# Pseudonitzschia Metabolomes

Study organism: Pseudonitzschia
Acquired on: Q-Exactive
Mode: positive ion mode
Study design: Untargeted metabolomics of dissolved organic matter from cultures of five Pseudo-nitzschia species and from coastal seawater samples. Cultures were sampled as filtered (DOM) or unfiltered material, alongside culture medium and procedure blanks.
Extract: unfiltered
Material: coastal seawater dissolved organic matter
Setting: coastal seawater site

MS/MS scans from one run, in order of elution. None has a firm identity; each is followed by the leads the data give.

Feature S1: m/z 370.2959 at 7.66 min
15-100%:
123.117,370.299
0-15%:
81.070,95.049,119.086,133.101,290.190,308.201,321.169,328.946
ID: By mass alone: 133.101 C10H13+, 123.117 C9H15+, 119.086 C9H11+, 95.049 C6H7O+, 81.070 C6H9+.

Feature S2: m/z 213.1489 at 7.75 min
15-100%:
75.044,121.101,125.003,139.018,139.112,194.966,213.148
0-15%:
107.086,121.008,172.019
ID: By mass alone: 139.112 C9H15O+, 121.101 C9H13+, 107.086 C8H11+, 75.044 C3H7O2+.

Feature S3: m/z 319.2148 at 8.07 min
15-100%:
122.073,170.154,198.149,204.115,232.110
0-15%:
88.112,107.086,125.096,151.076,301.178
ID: By mass alone: 170.154 C10H20NO+, 125.096 C8H13O+, 107.086 C8H11+, 88.112 C5H14N+.

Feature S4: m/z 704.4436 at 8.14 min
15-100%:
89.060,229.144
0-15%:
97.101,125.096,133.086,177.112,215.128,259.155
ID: By mass alone: 133.086 C6H13O3+, 125.096 C8H13O+, 97.101 C7H13+, 89.060 C4H9O2+. Often a marker: 89.060 (polyethylene glycol unit); isomers are possible.

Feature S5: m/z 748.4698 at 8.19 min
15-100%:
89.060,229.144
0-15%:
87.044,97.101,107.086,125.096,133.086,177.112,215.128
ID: By mass alone: 133.086 C6H13O3+, 125.096 C8H13O+, 89.060 C4H9O2+. Often a marker: 89.060 (polyethylene glycol unit); isomers are possible.

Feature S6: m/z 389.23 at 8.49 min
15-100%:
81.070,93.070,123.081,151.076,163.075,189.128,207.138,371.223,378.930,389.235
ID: By mass alone: 151.076 C9H11O2+, 123.081 C8H11O+, 93.070 C7H9+, 81.070 C6H9+.

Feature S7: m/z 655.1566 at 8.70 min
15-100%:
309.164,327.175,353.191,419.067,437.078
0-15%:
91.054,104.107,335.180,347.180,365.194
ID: By mass alone: 104.107 C5H14NO+, 91.054 C7H7+.

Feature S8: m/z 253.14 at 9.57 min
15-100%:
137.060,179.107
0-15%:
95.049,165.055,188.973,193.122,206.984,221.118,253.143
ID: No confident match or formula.
